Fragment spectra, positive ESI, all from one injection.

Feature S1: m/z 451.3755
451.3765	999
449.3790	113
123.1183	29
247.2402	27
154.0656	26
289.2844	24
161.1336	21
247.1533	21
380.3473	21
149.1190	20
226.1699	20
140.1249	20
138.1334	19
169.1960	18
By mass alone: 169.1960 C12H25+, 161.1336 C12H17+. tR 568 s.

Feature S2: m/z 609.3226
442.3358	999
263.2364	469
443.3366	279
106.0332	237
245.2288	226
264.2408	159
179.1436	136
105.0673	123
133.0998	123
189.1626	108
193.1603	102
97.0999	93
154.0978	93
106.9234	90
By mass alone: 97.0999 C7H13+. tR 570 s.

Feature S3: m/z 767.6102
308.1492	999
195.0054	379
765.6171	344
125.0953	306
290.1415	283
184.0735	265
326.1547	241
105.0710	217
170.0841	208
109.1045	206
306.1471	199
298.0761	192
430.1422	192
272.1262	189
By mass alone: 105.0710 C8H9+. tR 571 s.

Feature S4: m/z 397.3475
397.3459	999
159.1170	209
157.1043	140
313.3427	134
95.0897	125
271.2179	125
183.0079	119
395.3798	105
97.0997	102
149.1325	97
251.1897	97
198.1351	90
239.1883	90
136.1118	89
By mass alone: 159.1170 C12H15+, 149.1325 C11H17+, 136.1118 C9H14N+. tR 572 s.

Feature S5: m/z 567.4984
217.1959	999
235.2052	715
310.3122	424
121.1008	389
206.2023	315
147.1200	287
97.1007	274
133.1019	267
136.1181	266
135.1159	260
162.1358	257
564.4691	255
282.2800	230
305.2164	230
Tentative composition C35H67O5+. Some main peaks are unassigned, so the spectrum may be mixed. tR 574 s.

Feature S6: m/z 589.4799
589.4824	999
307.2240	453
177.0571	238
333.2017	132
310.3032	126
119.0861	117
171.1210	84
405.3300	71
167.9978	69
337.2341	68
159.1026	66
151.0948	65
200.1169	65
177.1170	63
By mass alone: 119.0861 C9H11+. tR 574 s.

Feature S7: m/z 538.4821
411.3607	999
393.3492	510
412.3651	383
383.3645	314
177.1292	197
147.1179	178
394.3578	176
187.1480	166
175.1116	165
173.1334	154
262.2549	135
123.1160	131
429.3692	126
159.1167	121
Tentative composition C33H64NO4+. Some main peaks are unassigned, so the spectrum may be mixed. tR 576 s.

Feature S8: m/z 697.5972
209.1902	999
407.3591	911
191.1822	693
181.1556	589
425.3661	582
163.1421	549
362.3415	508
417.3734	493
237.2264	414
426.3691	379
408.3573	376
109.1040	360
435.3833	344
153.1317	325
Not annotated. tR 579 s.

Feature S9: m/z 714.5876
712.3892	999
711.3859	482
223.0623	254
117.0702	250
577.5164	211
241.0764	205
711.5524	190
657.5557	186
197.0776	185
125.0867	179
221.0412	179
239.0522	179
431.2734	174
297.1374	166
By mass alone: 117.0702 C9H9+. tR 602 s.

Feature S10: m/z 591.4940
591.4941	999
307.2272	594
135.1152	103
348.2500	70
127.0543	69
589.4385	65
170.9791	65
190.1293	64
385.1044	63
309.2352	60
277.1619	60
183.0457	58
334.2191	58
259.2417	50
By mass alone: 127.0543 C10H7+. tR 603 s.

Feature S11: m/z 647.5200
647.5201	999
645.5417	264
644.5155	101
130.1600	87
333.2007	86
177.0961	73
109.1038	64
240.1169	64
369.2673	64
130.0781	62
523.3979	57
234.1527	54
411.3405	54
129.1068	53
By mass alone: 130.1600 C8H20N+. tR 611 s.

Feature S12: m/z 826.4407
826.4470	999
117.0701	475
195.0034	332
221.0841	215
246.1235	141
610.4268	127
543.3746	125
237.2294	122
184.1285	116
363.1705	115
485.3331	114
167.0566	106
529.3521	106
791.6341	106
By mass alone: 117.0701 C9H9+. tR 618 s.

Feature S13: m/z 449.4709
109.1025	999	C8H13+
95.0859	945	C7H11+
97.0986	421
239.2356	284	C16H31O+
235.2415	230	C17H31+
123.1149	226
431.4637	223	C31H59+ (H2O lost)
99.1105	215
429.4490	172
431.4241	169
447.4734	169
111.1206	166
151.1475	164	C11H19+
193.1938	159	C14H25+
Tentative composition C31H61O+. (p = 0.76). tR 623 s.

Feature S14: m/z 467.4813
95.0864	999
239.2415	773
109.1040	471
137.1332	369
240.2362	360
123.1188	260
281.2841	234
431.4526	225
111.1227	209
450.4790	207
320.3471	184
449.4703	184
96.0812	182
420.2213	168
Tentative composition C31H63O2+. Some main peaks are unassigned, so the spectrum may be mixed. tR 627 s.

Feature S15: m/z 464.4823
382.4033	999	C25H52NO+ (C6H10 lost)
464.4799	269	C31H62NO+ precursor
116.1097	167
461.2639	146
255.1235	129
100.0759	127	C5H10NO+
462.3339	118
171.9886	115
283.0864	113
97.0034	104
459.2378	101
381.4450	89	C27H57+ (C4H5NO lost)
424.4576	83
285.2127	80
Tentative composition C31H62NO+. This scan alone may not settle the call. (p = 0.69). tR 664 s.

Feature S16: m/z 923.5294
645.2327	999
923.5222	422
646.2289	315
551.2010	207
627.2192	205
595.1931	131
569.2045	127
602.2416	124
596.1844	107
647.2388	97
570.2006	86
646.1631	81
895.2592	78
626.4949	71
Tentative composition C55H72N4NaO7+. tR 671 s.

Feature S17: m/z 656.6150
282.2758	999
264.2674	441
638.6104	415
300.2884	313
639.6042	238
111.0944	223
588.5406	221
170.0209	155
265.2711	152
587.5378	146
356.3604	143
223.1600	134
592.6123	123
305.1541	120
Tentative composition C40H82NO5+. Some main peaks are unassigned, so the spectrum may be mixed. tR 687 s.

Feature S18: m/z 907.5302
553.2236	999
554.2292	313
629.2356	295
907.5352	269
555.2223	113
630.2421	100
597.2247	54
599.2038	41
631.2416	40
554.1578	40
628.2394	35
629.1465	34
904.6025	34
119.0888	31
Tentative composition C55H72N4NaO6+. (p = 0.51). tR 688 s.
Structure candidates for C55H72N4O6 [M+Na]+, most likely first: 12% Pheophytin-b, C=Cc1c(C)c2cc3nc(c4c5[nH]c(cc6nc(cc1[nH]2)C(C=O)=C6CC)c(C)c5C(=O)C4C(=O)OC)C(CCC(=O)OCC=C(C)CCCC(C)CCCC(C)CCCC(C)C)C3C; 88% other

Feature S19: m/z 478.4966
396.4177	999	C26H54NO+ (C6H10 lost)
478.4978	301	C32H64NO+ precursor
397.4239	183
476.4162	68
398.4263	62
271.1358	61
130.1186	56
229.2329	56
373.9892	47
396.0779	45
233.2100	37
350.1376	36
256.0838	36
397.3684	36
Tentative composition C32H64NO+. This scan alone may not settle the call. (p = 0.74). tR 693 s.

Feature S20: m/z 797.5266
195.0042	999
793.5012	216
218.1309	191
117.0700	189	C9H9+
279.1413	187	C12H23O7+
541.3653	179
620.5118	162
317.2123	158	C20H29O3+
210.0358	154
657.5345	154
732.5939	154
120.9653	152
795.6227	152
247.0004	150
Tentative composition C42H79NaO10P+. tR 715 s.

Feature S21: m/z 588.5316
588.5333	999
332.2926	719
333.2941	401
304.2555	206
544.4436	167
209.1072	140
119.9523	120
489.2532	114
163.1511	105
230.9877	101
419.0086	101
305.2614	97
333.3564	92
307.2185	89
Composition C36H71NNaO3+; not identified further. This ion alone may not settle the call. tR 716 s.

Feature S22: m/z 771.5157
195.0039	999
184.0748	139
578.5233	104
577.5040	77
599.5012	53
176.9927	49	C3H7NaO5P+
597.4844	46
603.5266	46
576.4980	40
573.5110	35
265.2449	34
319.2251	31
641.3634	31
524.0799	30
Tentative composition C40H77NaO10P+. tR 730 s.

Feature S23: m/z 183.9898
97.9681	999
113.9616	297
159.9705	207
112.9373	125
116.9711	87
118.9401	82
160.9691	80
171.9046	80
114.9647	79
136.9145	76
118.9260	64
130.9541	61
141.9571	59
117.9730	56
Reads as inorganic or metal-containing ion. This scan alone may not settle the call. (p = 0.67). tR 768 s.

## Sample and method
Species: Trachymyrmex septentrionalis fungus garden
MS platform: maXis
Extract: dichloromethane-methanol 2:1
Latitude and longitude as deposited: 34.92 N, 79.35 W
Material: fungus garden
Method: reverse phase C18, ESI positive, maXis Q-TOF
Project: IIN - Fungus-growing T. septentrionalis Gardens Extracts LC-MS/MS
